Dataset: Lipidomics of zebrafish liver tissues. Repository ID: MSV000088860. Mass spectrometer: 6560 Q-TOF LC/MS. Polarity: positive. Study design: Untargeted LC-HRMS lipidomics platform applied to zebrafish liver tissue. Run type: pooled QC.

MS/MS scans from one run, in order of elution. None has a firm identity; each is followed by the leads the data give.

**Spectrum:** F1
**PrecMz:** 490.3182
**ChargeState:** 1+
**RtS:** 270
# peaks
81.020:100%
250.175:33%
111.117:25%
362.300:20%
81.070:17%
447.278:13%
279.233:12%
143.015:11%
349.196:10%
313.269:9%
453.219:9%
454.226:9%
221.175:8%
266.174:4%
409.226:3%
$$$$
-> By mass alone: 111.117 C8H15+, 81.070 C6H9+. No formula scored well. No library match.

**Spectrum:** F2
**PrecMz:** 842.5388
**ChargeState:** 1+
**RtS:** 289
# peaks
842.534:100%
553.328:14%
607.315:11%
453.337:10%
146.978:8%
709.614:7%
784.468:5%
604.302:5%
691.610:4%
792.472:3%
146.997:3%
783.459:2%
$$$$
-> A weak lead: PC 38:7;O, C46H78NO9P, [M+Na]+.
Assigned peaks: 453.337 C30H45O3+; 783.459 C43H69NaO9P+; 784.468 C43H70NaO9P+•; 842.534 C46H78NNaO9P+ precursor

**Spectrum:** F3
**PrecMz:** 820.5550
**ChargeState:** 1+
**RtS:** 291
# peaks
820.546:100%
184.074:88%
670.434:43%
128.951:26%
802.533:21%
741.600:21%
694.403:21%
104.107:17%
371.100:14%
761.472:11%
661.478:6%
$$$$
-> Likely the lipid PC 38:7;O (C46H78NO9P, [M+H]+).
Assigned peaks: 104.107 C5H14NO+; 184.074 C5H15NO4P+; 694.403 C37H61NO9P+; 761.472 C43H70O9P+; 802.533 C46H77NO8P+; 820.546 C46H79NO9P+ precursor
